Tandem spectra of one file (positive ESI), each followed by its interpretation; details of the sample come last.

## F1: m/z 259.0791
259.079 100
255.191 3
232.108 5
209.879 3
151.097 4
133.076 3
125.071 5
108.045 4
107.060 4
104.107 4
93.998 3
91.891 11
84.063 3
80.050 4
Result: Ion formula C9H16NaO7+; adduct and structure open. This ion alone may not settle the call. Observed at 6.9 min.

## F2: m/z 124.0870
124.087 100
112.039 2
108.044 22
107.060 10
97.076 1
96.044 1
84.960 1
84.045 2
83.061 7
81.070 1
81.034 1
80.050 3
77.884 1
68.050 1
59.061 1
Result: Ion C6H10N3+, likely [M+H]+ of C6H9N3; structure open. Observed at 6.7 min.

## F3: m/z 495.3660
495.366 21 C27H52NaO6+ (precursor)
424.425 9
351.251 12 C19H36NaO4+
283.176 17
255.854 10
232.831 9
221.159 7
150.965 9
133.086 51
89.060 100
74.097 10
71.086 11 C5H11+
58.029 6
57.070 13 C4H9+
57.032 6
50.949 7
Result: Best ion formula, uncertain: C27H52NaO6+. Observed at 7.0 min.

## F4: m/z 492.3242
476.301 4
475.298 8 C28H44O4P+
420.237 9
419.235 36 C24H36O4P+
365.176 3
364.176 21
363.172 100 C20H28O4P+
363.149 3
309.784 2
308.113 10
307.109 46 C16H20O4P+
303.033 2
252.050 3
251.047 33 C12H12O4P+
229.180 4
210.185 2
91.892 5
81.070 3
71.086 3
57.070 13 C4H9+
Result: [M+NH4]+ of C28H43O4P; best candidate, uncertain: bis(2,4-ditert-butylphenyl) hydrogen phosphate, CC(C)(C)c1ccc(OP(=O)(O)Oc2ccc(C(C)(C)C)cc2C(C)(C)C)c(C(C)(C)C)c1. Likely class: Organic phosphoric acids and derivatives. (p = 0.63). Observed at 6.7 min.
Candidates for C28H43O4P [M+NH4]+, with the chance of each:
- 0.63 bis(2,4-ditert-butylphenyl) hydrogen phosphate, CC(C)(C)c1ccc(OP(=O)(O)Oc2ccc(C(C)(C)C)cc2C(C)(C)C)c(C(C)(C)C)c1
- 0.04 bis(2,6-ditert-butylphenyl) hydrogen phosphate, CC(C)(C)c1cccc(C(C)(C)C)c1OP(=O)(O)Oc1c(C(C)(C)C)cccc1C(C)(C)C
- 0.03 bis(3,5-ditert-butylphenyl) hydrogen phosphate, CC(C)(C)c1cc(OP(=O)(O)Oc2cc(C(C)(C)C)cc(C(C)(C)C)c2)cc(C(C)(C)C)c1
- 0.30 something else

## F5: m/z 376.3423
357.732 6
342.309 19
341.305 100 C21H41O3+
337.182 9
335.168 7
285.279 13 C18H37O2+
267.269 18 C18H35O+
179.937 6
123.117 18 C9H15+
111.117 13 C8H15+
109.101 23 C8H13+
97.101 21 C7H13+
95.086 58 C7H11+
91.891 12
89.060 8
85.101 35 C6H13+
83.086 31 C6H11+
81.070 45 C6H9+
79.030 6
71.086 39 C5H11+
69.070 14 C5H9+
67.055 14 C5H7+
57.070 60 C4H9+
57.034 9 C3H5O+
55.055 8 C4H7+
Result: Tentatively the lipid MG 18:0 (C21H42O4, [M+NH4]+). (p = 0.52). Observed at 6.9 min.

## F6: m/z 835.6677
726.373 3
508.747 3
264.269 3
195.957 3
184.073 34
146.982 79 C2H5NaO4P+
135.117 4
121.101 4
109.101 7 C8H13+
107.086 3
105.070 3
97.101 5 C7H13+
95.086 10 C7H11+
93.070 5 C7H9+
87.100 4
86.097 100 C5H12N+
85.101 5 C6H13+
83.086 6 C6H11+
83.049 2
81.070 12 C6H9+
79.054 3
71.086 7 C5H11+
71.073 8
69.070 7 C5H9+
67.055 9 C5H7+
63.956 2
57.070 6 C4H9+
55.055 5 C4H7+
Result: Best ion formula, uncertain: C47H93N2NaO6P+. (p = 0.65). Observed at 6.7 min.

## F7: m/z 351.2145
351.214 100 C18H32NaO5+ (precursor)
334.206 7
333.204 26 C18H30NaO4+
307.224 6 C17H32NaO3+
289.215 4
277.141 10 C14H22NaO4+
275.025 3
263.126 6 C13H20NaO4+
233.152 4 C13H22NaO2+
215.947 4
214.760 4
180.212 3
175.023 4
151.097 23 C6H15O4+
149.010 3
123.117 5 C9H15+
122.156 3
115.078 3
109.101 9 C8H13+
107.086 6 C8H11+
105.070 4 C8H9+
103.008 3
99.999 3
95.086 8 C7H11+
89.060 23
88.914 3
81.070 8 C6H9+
69.070 5 C5H9+
67.055 4 C5H7+
60.910 3
57.071 5 C4H9+
Result: Best ion formula, uncertain: C18H32NaO5+. The call may need more than this one scan. (p = 0.58). Observed at 6.8 min.

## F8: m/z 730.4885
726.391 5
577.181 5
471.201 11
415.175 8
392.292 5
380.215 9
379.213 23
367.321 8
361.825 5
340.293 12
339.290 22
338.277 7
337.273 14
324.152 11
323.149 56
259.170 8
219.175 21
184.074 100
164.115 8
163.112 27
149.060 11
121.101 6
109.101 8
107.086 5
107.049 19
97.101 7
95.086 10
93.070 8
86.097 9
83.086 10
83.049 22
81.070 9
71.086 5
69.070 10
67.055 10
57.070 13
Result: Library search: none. Tentative formulas, best first: C42H68NO9+ (88% of fragment height). Top candidate: [M+H]+ of C42H67NO9. If C42H68NO9+: main product ions: 415.175 C23H27O7+, 379.213 C21H31O6+, 367.321 C23H43O3+, 339.290 C21H39O3+, 337.273 C21H37O3+, 323.149 C17H23O6+, 259.170 C17H23O2+, 219.175 C15H23O+, 163.112 C11H15O+, 149.060 C9H9O2+, 121.101 C9H13+, 109.101 C8H13+, 107.086 C8H11+, 107.049 C7H7O+, 97.101 C7H13+, 95.086 C7H11+, 93.070 C7H9+, 86.097 C5H12N+, 83.086 C6H11+, 83.049 C5H7O+, 81.070 C6H9+, 71.086 C5H11+, 69.070 C5H9+, 67.055 C5H7+, 57.070 C4H9+. Observed at 6.8 min.

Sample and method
Sample origin: Homo sapiens
Instrument: Q Exactive
Study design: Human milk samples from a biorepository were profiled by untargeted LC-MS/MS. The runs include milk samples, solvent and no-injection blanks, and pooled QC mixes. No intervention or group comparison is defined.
Sample: material: human milk
Keywords: Human milk, Breastmilk
Repository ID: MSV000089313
